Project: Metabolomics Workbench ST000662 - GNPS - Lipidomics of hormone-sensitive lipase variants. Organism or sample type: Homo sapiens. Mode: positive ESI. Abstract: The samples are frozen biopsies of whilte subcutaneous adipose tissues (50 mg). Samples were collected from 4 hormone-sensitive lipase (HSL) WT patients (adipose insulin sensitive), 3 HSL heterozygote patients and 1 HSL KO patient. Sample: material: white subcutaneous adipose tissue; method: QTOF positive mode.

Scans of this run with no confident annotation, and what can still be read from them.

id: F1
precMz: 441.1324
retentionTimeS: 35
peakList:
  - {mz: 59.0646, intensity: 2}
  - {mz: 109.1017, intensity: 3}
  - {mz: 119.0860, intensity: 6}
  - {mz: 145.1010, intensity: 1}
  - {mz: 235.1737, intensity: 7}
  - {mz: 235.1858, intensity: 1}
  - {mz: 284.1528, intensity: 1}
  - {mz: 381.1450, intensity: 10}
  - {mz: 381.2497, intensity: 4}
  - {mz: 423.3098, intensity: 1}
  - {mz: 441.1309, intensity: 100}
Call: Small ions: 145.1010 C11H13+, 119.0860 C9H11+, 109.1017 C8H13+. No formula scored well. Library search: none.

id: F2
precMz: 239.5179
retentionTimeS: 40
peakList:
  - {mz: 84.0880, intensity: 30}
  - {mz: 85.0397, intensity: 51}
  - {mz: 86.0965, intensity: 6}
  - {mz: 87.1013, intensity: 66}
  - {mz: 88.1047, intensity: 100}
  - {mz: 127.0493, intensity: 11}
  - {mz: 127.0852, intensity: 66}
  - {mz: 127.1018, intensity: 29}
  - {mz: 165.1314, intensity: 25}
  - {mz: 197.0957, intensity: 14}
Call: No formula scored well. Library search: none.

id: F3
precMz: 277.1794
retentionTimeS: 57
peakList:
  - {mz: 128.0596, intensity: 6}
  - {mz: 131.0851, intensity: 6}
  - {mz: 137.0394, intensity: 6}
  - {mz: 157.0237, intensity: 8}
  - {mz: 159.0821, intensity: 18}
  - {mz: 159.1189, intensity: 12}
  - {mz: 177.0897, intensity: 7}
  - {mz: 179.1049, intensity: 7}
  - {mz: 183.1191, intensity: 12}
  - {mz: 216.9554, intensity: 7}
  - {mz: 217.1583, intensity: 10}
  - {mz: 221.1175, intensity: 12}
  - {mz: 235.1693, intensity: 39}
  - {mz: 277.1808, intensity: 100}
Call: The ion is C17H25O3+.
